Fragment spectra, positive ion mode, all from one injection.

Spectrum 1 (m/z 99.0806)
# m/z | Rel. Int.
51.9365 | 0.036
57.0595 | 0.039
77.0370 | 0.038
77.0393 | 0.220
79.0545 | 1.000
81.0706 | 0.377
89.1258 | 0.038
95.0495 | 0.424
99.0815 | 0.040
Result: Ion C6H11O+, likely [M+H]+ of C6H10O; structure open. Retention 4.5 min.

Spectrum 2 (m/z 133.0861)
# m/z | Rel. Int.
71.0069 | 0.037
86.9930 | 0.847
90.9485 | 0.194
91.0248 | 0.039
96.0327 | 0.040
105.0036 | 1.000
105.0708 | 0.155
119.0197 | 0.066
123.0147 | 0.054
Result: Ion formula probably C6H13O3+. Much of the strong signal is not assigned to this ion. Retention 4.7 min.

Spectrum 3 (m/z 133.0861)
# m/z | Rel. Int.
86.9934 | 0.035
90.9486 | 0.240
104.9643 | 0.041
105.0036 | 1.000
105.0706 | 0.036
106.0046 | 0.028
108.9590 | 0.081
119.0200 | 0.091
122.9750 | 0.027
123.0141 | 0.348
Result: Ion formula probably C6H13O3+. Much of the strong signal is not assigned to this ion. Retention 4.6 min.

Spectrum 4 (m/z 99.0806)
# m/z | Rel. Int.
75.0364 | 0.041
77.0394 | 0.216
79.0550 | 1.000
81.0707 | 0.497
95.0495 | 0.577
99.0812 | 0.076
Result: Ion C6H11O+, likely [M+H]+ of C6H10O; structure open. Retention 4.6 min.

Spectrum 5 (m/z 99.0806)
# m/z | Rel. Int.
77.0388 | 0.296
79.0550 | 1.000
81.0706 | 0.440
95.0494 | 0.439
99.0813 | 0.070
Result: Ion C6H11O+, likely [M+H]+ of C6H10O; structure open. Retention 4.6 min.

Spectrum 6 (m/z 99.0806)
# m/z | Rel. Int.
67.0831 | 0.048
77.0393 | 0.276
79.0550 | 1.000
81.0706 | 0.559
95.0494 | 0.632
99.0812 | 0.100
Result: Ion C6H11O+, likely [M+H]+ of C6H10O; structure open. Retention 4.4 min.

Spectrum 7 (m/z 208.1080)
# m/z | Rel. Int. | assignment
148.0633 | 1.000 | C8H8N2O+•
149.0611 | 0.024 | 
163.0869 | 0.446 | C9H11N2O+
193.0862 | 0.123 | 
Result: Ion C10H14N3O2+, likely [M+H]+ of C10H13N3O2; structure open. Confidence 0.90. Retention 4.6 min.

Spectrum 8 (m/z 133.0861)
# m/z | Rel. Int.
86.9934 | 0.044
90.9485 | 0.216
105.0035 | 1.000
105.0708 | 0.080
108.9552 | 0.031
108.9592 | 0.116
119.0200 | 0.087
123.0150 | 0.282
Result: Ion formula probably C6H13O3+. Much of the strong signal is not assigned to this ion. Retention 4.5 min.

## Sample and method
Acquired on: Thermo Fusion
Run type: standard
Material: metabolite standards
Study: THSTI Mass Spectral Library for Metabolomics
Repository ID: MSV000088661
